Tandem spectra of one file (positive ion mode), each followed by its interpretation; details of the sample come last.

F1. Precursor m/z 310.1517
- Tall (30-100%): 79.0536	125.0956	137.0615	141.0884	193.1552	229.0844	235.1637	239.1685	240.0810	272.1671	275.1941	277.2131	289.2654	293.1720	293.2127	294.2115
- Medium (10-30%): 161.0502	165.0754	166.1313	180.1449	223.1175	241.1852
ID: Ion formula probably C20H21O3+. What was isolated is the M+1 isotope of that ion. Observed at 4.8 min.

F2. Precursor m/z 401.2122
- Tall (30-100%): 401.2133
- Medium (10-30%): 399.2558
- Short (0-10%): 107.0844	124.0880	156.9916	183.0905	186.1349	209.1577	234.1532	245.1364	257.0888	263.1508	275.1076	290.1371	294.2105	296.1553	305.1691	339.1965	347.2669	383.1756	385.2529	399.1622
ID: Ion formula probably C18H34NaO8+. This scan alone may not settle the call. Observed at 5.0 min.

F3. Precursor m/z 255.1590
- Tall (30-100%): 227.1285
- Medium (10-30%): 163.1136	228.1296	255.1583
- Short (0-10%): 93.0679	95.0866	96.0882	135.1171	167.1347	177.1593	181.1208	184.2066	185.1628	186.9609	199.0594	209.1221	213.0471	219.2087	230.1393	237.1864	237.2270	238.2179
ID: Ion formula probably C14H23O4+. This scan alone may not settle the call. (p = 0.80). Observed at 4.9 min.
Assigned peaks: 255.1583 C14H23O4+ precursor | 227.1285 C12H19O4+ | 135.1171 C10H15+
Ranked candidates for C14H22O4 [M+H]+: 0.04 ethyl 2-hydroxy-4-oxo-6-pentylcyclohex-2-ene-1-carboxylate, CCCCCC1CC(=O)C=C(O)C1C(=O)OCC | 0.03 CCOC(=O)CC1(C)CCC2C1C(=O)OC2(C)C | 0.03 CCCC12CCC(O1)C(C)(C(=O)OCC)C(=O)C2 | 0.90 not listed

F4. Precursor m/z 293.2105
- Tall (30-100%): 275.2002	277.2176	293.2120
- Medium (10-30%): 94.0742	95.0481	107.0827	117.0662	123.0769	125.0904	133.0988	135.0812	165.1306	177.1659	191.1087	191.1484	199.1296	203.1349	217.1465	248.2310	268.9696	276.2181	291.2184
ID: C18H29O3+; most likely C18H28O3 as [M+H]+. No structure assigned. Some main peaks are unassigned, so the spectrum may be mixed. Observed at 4.9 min.

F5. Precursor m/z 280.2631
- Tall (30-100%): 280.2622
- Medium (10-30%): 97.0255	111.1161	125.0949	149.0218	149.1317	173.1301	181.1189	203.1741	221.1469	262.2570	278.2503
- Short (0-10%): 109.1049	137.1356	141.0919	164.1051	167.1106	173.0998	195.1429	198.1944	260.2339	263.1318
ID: Ion formula probably C18H34NO+. Observed at 4.9 min.

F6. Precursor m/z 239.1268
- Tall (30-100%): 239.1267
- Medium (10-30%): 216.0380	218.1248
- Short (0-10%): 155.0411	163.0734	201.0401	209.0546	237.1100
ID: Ion formula probably C11H20NaO4+. This scan alone may not settle the call. Observed at 4.8 min.

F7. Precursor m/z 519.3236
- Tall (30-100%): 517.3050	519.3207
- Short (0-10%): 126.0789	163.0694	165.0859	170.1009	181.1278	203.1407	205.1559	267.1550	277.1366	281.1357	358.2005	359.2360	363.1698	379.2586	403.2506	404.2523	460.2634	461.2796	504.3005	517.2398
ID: No confident match or formula. Observed at 5.0 min.

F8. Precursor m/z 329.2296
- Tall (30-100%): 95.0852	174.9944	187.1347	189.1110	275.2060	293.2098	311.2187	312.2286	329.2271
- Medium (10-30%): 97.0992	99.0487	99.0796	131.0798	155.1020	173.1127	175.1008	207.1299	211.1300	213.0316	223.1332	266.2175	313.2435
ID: Neutral losses: H2O to 311.2187, 2 H2O to 293.2098. Tentative formulas, best first: C18H33O5+ (score 0.60, explains 37%). Top candidate: [M+H]+ of C18H32O5. Assuming C18H33O5+: peaks explained: 311.2187 C18H31O4+, 293.2098 C18H29O3+, 189.1110 C9H17O4+, 99.0796 C6H11O+, 95.0852 C7H11+. Observed at 4.9 min.

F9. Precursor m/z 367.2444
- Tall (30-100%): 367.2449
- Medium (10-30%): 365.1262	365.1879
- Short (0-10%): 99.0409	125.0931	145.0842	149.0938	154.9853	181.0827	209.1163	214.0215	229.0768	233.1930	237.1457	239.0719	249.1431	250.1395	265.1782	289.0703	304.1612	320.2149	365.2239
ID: Ion formula probably C21H35O5+. This scan alone may not settle the call. Observed at 4.8 min.

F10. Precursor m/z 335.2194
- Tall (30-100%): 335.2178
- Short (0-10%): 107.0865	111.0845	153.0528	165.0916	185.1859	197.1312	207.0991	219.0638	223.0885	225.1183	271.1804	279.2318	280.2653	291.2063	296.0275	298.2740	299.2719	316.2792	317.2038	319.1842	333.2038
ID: Ion formula probably C18H32NaO4+. This scan alone may not settle the call. Observed at 4.9 min.

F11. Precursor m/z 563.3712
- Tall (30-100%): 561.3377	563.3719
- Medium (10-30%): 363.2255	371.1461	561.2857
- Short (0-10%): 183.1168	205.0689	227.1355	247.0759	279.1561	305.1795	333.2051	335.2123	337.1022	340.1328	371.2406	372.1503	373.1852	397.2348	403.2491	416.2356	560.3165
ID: Ion formula probably C27H56NaO10+. Another ion of the same compound would help confirm this. Observed at 4.8 min.

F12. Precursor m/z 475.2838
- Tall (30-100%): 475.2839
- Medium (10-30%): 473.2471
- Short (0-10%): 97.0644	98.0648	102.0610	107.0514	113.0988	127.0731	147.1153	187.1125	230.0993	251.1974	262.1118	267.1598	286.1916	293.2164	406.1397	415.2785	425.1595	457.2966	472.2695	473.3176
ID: Ion formula probably C22H44NaO9+. Another ion of the same compound would help confirm this. Observed at 5.0 min.

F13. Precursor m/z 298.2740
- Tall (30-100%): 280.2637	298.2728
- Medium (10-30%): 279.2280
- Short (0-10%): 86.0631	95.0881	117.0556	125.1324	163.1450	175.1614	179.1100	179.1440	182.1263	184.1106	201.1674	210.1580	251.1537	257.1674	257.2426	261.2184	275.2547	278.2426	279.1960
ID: C18H36NO2+; most likely C18H35NO2 as [M+H]+. No structure assigned. (p = 0.77). Observed at 4.9 min.
Assigned peaks: 298.2728 C18H36NO2+ precursor | 280.2637 C18H34NO+ | 125.1324 C9H17+

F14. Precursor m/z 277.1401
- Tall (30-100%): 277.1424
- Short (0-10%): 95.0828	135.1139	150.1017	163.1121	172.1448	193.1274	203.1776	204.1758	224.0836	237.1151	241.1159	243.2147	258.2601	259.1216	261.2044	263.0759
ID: Ion formula probably C14H22NaO4+. This scan alone may not settle the call. Observed at 5.0 min.

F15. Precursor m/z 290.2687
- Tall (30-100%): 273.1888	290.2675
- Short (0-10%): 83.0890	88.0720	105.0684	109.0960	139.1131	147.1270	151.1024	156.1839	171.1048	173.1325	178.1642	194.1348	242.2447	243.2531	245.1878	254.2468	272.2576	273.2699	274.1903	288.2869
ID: Ion formula probably C16H36NO3+. Observed at 4.8 min.

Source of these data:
Organism or sample type: Homo sapiens
Acquired on: maXis
Preparation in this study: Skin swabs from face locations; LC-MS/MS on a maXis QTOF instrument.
Sample: treatment: Colgate facial cleanser; material: facial skin swab; time: day 1, 8 hours after first use
Study: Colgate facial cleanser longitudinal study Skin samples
Tags: Facial cleanser, skin, temporal
